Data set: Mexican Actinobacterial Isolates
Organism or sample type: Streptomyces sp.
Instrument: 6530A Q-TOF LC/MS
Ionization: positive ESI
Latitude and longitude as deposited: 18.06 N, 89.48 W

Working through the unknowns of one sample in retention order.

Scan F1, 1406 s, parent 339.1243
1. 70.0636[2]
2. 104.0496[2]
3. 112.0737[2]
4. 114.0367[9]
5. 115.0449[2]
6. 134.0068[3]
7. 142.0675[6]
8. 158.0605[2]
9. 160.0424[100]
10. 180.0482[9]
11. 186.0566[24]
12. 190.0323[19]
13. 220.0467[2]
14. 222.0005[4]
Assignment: Tentative formulas, best first: C12H23N2O7S+ (score 0.10, explains 93%).

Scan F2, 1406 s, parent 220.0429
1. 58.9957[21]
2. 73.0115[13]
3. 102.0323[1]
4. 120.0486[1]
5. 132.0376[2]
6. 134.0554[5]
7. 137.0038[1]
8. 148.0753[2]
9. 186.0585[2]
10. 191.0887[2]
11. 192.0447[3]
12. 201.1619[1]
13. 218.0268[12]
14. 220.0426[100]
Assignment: Assigned ions: 148.0753 C9H10NO+, 137.0038 C7H5OS+, 73.0115 C3H5S+, 58.9957 C2H3S+. Ion formula probably C11H10NO2S+.
Structure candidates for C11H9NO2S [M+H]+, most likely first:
  Pulicatin D, Cc1sc(-c2ccccc2O)nc1C=O: 0.45
  none of these: 0.55

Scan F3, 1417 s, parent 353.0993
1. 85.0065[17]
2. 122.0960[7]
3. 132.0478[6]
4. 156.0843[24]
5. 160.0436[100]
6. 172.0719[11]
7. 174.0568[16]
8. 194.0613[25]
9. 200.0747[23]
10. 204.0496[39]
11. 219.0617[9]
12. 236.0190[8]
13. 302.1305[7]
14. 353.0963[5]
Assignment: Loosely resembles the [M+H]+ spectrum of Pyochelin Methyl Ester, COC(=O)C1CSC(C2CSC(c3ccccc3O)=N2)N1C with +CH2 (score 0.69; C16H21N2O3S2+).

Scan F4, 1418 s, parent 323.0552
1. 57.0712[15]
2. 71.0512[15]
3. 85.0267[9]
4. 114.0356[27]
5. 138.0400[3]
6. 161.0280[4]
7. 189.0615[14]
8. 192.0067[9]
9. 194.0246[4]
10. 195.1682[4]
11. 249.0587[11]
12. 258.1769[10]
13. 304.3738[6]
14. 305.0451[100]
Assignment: Precursor loses H2O to 305.0451. Small ions: 57.0712 C4H9+. Tentative formulas, best first: C10H15N2O8S+ (score 0.35, explains 70%).

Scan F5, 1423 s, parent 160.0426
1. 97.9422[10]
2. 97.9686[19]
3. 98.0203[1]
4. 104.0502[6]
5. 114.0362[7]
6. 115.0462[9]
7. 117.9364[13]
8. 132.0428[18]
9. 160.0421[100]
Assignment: Precursor loses CH2O2 to 114.0362. Ion formula probably C6H10NO2S+.

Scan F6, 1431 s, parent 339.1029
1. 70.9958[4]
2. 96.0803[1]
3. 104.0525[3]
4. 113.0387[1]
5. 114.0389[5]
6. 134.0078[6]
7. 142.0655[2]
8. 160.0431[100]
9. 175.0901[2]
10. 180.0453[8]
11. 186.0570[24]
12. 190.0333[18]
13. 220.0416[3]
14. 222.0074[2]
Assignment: Tentative formulas, best first: C15H19N2O5S+ (score 0.14, explains 93%).

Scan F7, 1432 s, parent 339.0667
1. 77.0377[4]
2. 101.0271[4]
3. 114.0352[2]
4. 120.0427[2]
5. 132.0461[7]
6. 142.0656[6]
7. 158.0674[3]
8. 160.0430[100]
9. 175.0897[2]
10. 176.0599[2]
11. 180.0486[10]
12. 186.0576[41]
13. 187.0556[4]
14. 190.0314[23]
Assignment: Tentative formulas, best first: C14H15N2O6S+ (score 0.16, explains 100%).

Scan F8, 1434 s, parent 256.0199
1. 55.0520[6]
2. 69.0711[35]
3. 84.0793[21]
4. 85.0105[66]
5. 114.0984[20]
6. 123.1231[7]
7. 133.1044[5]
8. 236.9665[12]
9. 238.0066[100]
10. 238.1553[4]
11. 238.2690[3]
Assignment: Precursor loses H2O to 238.0066. Tentative formulas, best first: C11H11ClNO2S+ (score 0.79, explains 60%). If right, neutral C11H10ClNO2S, [M+H]+.

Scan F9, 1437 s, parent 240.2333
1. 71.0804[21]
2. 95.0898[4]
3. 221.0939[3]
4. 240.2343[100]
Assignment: Ion formula probably C15H30NO+. This scan alone may not settle the call.

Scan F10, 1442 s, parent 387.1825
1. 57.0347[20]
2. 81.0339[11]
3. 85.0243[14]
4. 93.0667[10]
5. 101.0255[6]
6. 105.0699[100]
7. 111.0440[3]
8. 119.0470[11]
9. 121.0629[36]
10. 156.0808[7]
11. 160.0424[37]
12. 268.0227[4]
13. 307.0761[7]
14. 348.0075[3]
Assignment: Likely formula C22H26O6 ([M+H]+, ion C22H27O6+).
Structure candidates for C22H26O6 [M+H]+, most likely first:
  Cc1ccc(C2OC3COC(c4ccc(C)cc4)OC3C(C(O)CO)O2)cc1: 0.46
  Cc1ccc(C2OCC(C(O)C(O)C3COC(c4ccc(C)cc4)O3)O2)cc1: 0.07
  Cc1ccc(C2OC3COC(c4ccccc4C)OC3C(C(O)CO)O2)cc1: 0.05
  Cc1cccc(C2OC3COC(c4cccc(C)c4)OC3C(C(O)CO)O2)c1: 0.05
  Cc1ccccc1C1OC2COC(c3ccccc3C)OC2C(C(O)CO)O1: 0.04
  none of these: 0.33

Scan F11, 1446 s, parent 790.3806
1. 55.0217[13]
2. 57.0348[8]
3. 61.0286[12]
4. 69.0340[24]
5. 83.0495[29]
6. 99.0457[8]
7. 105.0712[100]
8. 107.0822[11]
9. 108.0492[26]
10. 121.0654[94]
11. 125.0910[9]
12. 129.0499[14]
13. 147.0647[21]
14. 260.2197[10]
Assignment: Likely formula C22H26O6 ([2M+NH4]+, ion C44H56NO12+). Another ion of the same compound would help confirm this.

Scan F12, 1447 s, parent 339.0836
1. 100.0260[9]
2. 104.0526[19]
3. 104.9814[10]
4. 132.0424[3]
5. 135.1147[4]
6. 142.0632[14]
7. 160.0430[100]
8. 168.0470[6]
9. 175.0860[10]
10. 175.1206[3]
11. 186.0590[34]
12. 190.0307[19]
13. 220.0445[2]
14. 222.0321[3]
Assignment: Tentative formulas, best first: C15H19N2O3S2+ (score 0.24, explains 91%). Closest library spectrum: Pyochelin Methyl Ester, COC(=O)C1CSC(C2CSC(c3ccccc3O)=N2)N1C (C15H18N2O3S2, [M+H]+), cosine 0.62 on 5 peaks; too weak to name it.

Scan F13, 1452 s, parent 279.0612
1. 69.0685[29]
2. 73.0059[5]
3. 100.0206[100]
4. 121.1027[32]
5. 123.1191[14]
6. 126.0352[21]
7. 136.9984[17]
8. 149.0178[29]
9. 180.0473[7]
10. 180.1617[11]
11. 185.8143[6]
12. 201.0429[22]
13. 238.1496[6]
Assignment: Small ions: 121.1027 C9H13+, 69.0685 C5H9+. Tentative formulas, best first: C10H13F2N2O3S+ (score 0.12, explains 79%).

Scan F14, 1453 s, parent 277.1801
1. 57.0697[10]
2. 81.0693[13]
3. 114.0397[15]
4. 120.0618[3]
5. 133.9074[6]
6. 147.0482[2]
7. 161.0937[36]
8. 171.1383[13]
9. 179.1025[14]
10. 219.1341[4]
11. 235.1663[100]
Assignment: Ion formula probably C15H26NaO3+. Another ion of the same compound would help confirm this.

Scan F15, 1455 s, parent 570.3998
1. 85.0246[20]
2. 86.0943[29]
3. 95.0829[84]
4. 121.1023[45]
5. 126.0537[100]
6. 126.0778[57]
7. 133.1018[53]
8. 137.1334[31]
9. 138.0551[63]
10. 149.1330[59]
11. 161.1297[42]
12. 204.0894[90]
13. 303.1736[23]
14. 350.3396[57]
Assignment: Small ions: 149.1330 C11H17+, 137.1334 C10H17+, 121.1023 C9H13+.

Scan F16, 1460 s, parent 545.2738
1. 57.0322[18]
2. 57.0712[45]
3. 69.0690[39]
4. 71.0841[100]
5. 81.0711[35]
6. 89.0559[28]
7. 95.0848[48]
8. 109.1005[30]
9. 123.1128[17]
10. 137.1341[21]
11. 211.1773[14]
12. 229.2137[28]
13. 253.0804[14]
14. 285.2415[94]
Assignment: Peaks explained: 285.2415 C17H33O3+, 95.0848 C7H11+, 71.0841 C5H11+, 57.0712 C4H9+. A weak lead: LPI 14:0, C23H45O12P, [M+H]+.

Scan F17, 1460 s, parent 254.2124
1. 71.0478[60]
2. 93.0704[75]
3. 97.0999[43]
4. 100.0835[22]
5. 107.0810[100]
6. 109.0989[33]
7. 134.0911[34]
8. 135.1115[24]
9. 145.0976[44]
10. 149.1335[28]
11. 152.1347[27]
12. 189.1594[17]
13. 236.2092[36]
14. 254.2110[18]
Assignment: Ion formula probably C15H28NO2+. Some main peaks are unassigned, so the spectrum may be mixed.

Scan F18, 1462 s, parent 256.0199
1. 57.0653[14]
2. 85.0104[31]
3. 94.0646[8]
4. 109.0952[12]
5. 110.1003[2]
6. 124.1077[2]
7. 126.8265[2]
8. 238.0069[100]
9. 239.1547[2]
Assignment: Precursor loses H2O to 238.0069. Tentative formulas, best first: C11H11ClNO2S+ (score 0.76, explains 59%). If right, neutral C11H10ClNO2S, [M+H]+.

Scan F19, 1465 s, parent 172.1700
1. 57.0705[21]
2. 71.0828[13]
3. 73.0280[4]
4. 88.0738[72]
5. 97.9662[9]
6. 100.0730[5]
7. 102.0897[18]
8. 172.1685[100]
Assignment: Likely Decanamide, CCCCCCCCCC(N)=O (C10H21NO, [M+H]+). Class: Fatty Acyls.
Structure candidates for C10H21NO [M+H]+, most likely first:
  Decanamide, CCCCCCCCCC(N)=O: 0.71
  none of these: 0.29

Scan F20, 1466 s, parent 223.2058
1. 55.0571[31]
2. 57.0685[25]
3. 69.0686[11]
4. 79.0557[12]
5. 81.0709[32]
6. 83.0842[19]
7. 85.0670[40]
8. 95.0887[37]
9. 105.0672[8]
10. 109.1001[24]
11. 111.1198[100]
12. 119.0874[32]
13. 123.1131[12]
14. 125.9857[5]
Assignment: Likely formula C15H26O ([M+H]+, ion C15H27O+). Some main peaks are unassigned, so the spectrum may be mixed.

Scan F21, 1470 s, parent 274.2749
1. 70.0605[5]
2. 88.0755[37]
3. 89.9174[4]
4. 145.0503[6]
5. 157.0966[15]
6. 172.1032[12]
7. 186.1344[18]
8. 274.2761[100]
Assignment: Ion formula probably C16H36NO2+.

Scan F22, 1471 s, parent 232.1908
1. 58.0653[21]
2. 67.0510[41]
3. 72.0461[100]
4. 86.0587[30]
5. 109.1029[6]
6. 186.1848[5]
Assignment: Small ions: 86.0587 C4H8NO+, 72.0461 C3H6NO+, 58.0653 C3H8N+.

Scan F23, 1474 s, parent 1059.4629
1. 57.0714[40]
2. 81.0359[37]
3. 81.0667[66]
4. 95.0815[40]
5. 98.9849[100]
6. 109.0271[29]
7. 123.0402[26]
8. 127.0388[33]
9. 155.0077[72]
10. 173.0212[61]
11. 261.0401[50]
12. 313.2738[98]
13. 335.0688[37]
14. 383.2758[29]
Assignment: Small ions: 57.0714 C4H9+.

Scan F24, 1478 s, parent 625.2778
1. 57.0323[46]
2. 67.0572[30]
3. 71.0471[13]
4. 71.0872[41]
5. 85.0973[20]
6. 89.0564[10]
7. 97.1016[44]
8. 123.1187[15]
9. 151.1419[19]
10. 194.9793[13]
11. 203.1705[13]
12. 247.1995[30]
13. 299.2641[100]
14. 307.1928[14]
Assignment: Small ions: 97.1016 C7H13+, 71.0872 C5H11+, 57.0323 C3H5O+.

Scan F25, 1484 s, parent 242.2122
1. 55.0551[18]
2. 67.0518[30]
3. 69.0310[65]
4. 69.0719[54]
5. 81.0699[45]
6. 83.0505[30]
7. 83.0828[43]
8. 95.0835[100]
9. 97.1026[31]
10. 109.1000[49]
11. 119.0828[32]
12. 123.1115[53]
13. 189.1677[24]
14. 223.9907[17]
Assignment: The ion is C14H28NO2+. This scan alone may not settle the call. Some main peaks are unassigned, so the spectrum may be mixed.

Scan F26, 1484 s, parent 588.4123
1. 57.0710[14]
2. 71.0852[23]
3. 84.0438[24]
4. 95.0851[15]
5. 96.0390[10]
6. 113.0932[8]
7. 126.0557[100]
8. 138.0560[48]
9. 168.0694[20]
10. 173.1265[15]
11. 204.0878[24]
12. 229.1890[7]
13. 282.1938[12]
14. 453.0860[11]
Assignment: Small ions: 71.0852 C5H11+, 57.0710 C4H9+.

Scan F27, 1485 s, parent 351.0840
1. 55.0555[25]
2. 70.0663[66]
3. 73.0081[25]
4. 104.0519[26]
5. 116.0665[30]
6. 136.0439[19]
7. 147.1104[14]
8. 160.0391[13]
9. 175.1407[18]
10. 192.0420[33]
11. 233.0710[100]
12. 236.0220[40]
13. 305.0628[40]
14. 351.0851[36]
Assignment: Small ions: 70.0663 C4H8N+, 55.0555 C4H7+. Tentative formulas, best first: C16H19N2O3S2+ (score 0.46, explains 83%).

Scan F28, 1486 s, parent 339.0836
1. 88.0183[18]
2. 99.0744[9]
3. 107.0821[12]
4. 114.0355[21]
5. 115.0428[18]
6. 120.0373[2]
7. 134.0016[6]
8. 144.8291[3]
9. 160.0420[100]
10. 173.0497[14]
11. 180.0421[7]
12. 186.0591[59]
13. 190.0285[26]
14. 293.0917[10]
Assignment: Likely formula C15H18N2O3S2 ([M+H]+, ion C15H19N2O3S2+). Class: Carboxylic acids and derivatives. This scan alone may not settle the call.
Structure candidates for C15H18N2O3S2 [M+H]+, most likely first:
  Pyochelin Methyl Ester, COC(=O)C1CSC(C2CSC(c3ccccc3O)=N2)N1C: 0.30
  Thiazostatin B, CN1C(C2CSC(c3ccccc3O)=N2)SCC1(C)C(=O)O: 0.20
  none of these: 0.50

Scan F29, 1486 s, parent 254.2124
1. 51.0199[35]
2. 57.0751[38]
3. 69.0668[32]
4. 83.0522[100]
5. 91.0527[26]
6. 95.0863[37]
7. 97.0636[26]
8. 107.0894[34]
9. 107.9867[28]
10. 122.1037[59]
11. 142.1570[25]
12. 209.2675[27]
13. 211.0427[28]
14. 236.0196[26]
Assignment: Small ions: 142.1570 C9H20N+, 95.0863 C7H11+.
